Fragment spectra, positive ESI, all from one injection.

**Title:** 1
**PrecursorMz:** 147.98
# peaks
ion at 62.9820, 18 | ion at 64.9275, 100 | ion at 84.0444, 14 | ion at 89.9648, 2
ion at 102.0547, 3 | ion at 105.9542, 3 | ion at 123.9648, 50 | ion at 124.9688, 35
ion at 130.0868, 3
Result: Reads as inorganic or metal-containing ion. Confidence 0.80. Retention time: 11.9 min.

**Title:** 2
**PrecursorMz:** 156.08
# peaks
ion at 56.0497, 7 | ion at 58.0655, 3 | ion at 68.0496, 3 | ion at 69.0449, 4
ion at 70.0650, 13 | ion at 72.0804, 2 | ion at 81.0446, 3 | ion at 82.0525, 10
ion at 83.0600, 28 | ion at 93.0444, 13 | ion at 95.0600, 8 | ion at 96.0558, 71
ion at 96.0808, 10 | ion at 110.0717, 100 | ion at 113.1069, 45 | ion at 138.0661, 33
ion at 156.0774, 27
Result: Low-mass fragments fit 56.0497 C3H6N+. Retention time: 11.9 min.

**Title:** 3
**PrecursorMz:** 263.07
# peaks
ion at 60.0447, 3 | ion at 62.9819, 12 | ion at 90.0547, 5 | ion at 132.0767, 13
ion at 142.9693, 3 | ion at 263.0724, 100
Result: Low-mass fragments fit 90.0547 C3H8NO2+, 60.0447 C2H6NO+. Retention time: 11.9 min.

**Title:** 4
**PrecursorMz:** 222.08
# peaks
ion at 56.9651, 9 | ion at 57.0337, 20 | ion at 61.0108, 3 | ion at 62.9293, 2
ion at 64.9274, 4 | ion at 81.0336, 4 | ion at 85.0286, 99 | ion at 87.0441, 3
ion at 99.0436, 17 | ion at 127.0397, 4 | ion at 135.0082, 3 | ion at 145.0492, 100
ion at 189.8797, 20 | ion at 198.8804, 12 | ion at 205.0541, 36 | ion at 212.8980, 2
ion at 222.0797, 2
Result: Low-mass fragments fit 99.0436 C5H7O2+, 85.0286 C4H5O2+, 57.0337 C3H5O+. Retention time: 11.9 min.

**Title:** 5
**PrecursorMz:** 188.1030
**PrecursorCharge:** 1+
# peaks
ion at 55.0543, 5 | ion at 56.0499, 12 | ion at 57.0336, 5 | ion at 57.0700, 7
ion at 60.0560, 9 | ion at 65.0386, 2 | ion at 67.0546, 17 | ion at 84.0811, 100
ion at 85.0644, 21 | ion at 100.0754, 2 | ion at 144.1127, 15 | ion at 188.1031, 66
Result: Low-mass fragments fit 144.1127 C6H14N3O+, 85.0644 C5H9O+, 84.0811 C5H10N+, 67.0546 C5H7+, 57.0700 C4H9+, 57.0336 C3H5O+, 56.0499 C3H6N+, 55.0543 C4H7+. Commonly read as 84.0811 (lysine or pipecolate immonium), though other structures fit. Retention time: 11.9 min.

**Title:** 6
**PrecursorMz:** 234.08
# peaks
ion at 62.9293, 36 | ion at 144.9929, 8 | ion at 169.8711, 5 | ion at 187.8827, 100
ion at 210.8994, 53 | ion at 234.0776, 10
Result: Reads as inorganic or metal-containing ion. Confidence 0.80. Retention time: 11.9 min.

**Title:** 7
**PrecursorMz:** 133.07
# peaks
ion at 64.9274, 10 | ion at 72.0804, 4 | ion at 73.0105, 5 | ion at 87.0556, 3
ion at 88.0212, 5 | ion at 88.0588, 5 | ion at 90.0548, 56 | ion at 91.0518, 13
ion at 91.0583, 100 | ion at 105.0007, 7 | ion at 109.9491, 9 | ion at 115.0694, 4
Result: Low-mass fragments fit 90.0548 C3H8NO2+. Retention time: 12.0 min.

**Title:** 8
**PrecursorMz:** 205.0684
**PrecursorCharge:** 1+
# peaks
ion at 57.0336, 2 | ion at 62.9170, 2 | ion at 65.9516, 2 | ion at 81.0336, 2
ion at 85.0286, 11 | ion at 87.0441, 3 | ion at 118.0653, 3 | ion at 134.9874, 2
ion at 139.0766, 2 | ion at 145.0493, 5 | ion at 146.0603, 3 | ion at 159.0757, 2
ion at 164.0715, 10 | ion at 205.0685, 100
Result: Low-mass fragments fit 81.0336 C5H5O+. Retention time: 12.0 min.

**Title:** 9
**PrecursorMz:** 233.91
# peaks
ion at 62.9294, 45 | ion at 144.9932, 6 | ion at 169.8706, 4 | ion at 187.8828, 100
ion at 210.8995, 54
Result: Reads as inorganic or metal-containing ion. Confidence 0.80. Retention time: 12.0 min.

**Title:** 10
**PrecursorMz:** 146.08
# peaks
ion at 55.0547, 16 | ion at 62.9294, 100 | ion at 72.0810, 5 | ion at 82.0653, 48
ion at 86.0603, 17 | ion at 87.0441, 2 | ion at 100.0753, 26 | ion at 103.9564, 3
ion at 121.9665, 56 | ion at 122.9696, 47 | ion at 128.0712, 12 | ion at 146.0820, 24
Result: Low-mass fragments fit 100.0753 C5H10NO+, 86.0603 C4H8NO+, 82.0653 C5H8N+, 72.0810 C4H10N+. Retention time: 12.0 min.

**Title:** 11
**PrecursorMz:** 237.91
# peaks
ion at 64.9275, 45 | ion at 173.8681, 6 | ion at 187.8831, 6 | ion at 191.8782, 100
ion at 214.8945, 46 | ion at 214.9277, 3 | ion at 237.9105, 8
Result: Reads as inorganic or metal-containing ion. Confidence 0.80. Retention time: 12.0 min.

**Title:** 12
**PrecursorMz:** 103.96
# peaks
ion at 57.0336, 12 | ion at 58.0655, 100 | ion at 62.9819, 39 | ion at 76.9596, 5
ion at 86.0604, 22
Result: Unassigned. Retention time: 12.0 min.

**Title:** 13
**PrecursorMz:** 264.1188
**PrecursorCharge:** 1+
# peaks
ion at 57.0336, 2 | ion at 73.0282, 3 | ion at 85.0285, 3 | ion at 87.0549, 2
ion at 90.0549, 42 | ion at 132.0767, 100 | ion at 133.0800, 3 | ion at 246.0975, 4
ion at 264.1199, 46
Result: Low-mass fragments fit 90.0549 C3H8NO2+. Retention time: 12.0 min.

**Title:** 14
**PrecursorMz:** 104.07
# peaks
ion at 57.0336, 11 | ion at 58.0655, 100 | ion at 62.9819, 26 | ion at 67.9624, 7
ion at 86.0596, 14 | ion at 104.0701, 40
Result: Low-mass fragments fit 86.0596 C4H8NO+, 58.0655 C3H8N+, 57.0336 C3H5O+. Retention time: 12.0 min.

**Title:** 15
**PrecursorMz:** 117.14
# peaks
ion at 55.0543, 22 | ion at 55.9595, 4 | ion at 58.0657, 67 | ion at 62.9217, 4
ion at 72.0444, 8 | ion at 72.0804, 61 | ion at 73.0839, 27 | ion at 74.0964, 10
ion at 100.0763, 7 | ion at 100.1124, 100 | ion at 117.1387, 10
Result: Low-mass fragments fit 100.1124 C6H14N+, 74.0964 C4H12N+, 72.0804 C4H10N+. Retention time: 12.0 min.

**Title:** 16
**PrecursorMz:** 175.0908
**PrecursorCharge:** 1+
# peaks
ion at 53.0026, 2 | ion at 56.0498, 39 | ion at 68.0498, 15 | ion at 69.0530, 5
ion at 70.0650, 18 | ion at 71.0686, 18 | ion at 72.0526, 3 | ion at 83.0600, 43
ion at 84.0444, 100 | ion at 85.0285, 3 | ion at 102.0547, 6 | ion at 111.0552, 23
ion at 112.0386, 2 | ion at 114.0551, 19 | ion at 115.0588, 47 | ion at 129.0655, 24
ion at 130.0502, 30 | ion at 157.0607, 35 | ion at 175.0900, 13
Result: Ion C6H12N3O3+, likely [M+H]+ of C6H11N3O3; structure open. Likely class: Carboxylic acids and derivatives. The selected precursor is its M+1 isotope peak. Confidence 0.85. Retention time: 12.0 min.

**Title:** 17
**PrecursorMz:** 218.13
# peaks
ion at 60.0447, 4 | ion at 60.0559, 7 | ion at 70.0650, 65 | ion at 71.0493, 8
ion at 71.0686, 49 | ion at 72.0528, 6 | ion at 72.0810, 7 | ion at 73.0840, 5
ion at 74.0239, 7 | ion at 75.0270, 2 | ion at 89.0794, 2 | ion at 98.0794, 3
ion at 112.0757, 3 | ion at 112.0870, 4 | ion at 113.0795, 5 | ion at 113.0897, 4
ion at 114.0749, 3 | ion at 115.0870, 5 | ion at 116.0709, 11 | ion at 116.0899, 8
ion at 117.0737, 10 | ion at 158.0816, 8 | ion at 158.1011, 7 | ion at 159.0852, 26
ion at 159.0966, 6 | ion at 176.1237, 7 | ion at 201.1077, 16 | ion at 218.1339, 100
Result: Low-mass fragments fit 112.0870 C5H10N3+, 112.0757 C6H10NO+, 72.0810 C4H10N+, 71.0493 C4H7O+, 70.0650 C4H8N+, 60.0447 C2H6NO+. Commonly read as 70.0650 (proline immonium), though other structures fit. Retention time: 12.0 min.

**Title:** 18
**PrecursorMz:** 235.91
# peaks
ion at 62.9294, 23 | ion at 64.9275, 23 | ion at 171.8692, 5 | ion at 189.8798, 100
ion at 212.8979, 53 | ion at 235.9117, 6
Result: Reads as inorganic or metal-containing ion. Confidence 0.80. Retention time: 12.0 min.

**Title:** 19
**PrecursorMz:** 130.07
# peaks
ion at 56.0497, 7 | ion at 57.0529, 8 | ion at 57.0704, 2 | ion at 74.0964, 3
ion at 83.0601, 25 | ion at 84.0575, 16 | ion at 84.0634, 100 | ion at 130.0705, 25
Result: Low-mass fragments fit 56.0497 C3H6N+. Retention time: 12.0 min.

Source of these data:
Organism: Homo sapiens
Instrument: Q Exactive
Sample: clinical group: resistant hypertension patients; method: pHILIC, Q Exactive, positive mode MS/MS; extract: chloroform/methanol/water (1:3:1); material: urine; smoking: NonSmoker
Dataset: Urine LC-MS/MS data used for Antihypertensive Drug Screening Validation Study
